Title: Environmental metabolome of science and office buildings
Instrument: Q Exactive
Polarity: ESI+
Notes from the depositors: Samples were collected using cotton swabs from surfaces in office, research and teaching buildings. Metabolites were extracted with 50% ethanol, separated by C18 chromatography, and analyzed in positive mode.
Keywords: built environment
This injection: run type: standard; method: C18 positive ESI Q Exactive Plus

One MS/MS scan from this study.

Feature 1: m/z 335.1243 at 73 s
**small peaks (0-8%)** 307.892,278.713,149.024 [C8H5O3+ loss of C11H15NaO],95.086 [C7H11+]
**big peaks (33-100%)** 335.125 [precursor]
Identity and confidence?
Likely Benzyl butyl phthalate, CCCCOC(=O)c1ccccc1C(=O)OCc1ccccc1 or a close isomer (C19H20O4, [M+Na]+). Another ion of the same compound would help confirm this.
